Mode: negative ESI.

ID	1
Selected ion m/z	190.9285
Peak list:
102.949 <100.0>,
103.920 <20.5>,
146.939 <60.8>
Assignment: Reads as inorganic or metal-containing ion. A better scan would help confirm this. (p = 0.78).

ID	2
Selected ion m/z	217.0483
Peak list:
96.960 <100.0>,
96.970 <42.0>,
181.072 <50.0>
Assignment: Mass differences fit HCl to 181.072. Best ion formula, uncertain: C6H14ClO6-. Some main peaks are unassigned, so the spectrum may be mixed.

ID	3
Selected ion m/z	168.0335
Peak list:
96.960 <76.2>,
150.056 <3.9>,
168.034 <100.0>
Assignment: Ion C4H10NO4S-, likely [M-H]- of C4H11NO4S; structure open. (p = 0.99).

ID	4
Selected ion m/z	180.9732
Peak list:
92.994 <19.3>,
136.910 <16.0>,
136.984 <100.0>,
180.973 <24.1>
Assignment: Reads as inorganic or metal-containing ion. (p = 0.80).

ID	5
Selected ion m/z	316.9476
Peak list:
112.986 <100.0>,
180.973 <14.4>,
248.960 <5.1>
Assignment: Reads as salt cluster ion (C5HO6F6Na2-). (p = 0.95).

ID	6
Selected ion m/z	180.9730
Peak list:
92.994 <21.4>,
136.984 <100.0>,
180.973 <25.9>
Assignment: Reads as inorganic or metal-containing ion. (p = 0.80).

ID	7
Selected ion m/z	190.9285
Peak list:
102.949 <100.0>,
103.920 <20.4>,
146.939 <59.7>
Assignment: Reads as inorganic or metal-containing ion. A better scan would help confirm this. (p = 0.78).

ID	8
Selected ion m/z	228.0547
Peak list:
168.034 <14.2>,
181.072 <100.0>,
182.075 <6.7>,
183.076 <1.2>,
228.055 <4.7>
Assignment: Mass differences fit C2H4O2 to 168.034. Composition C6H14NO6S-; not identified further. Likely class: Organic sulfuric acids and derivatives. A better scan would help confirm this. (p = 0.98).

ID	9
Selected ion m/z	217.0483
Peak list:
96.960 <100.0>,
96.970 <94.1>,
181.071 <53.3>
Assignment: Mass differences fit HCl to 181.071. Best ion formula, uncertain: C6H14ClO6-. (p = 0.84).

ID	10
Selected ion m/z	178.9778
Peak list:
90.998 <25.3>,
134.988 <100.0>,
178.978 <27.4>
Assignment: Reads as inorganic or metal-containing ion. A better scan would help confirm this. (p = 0.78).

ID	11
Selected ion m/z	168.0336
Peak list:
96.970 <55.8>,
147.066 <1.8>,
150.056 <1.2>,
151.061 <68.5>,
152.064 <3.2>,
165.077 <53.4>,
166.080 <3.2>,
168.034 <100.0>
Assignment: Not annotated.

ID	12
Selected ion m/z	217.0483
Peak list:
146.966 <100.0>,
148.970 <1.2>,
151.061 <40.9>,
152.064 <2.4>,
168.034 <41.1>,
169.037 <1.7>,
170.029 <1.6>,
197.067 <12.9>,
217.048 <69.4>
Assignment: Best ion formula, uncertain: C6H14ClO6-. A better scan would help confirm this. Some main peaks are unassigned, so the spectrum may be mixed.

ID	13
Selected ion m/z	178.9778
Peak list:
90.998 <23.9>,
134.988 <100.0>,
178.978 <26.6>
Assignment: Reads as inorganic or metal-containing ion. A better scan would help confirm this. (p = 0.78).

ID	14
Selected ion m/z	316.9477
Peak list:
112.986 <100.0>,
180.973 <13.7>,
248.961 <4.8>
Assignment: Reads as salt cluster ion (C5HO6F6Na2-). (p = 0.95).

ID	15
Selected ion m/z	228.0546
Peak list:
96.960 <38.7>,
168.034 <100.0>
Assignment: Mass differences fit C2H4O2 to 168.034. Composition C6H14NO6S-; not identified further. (p = 1.00).
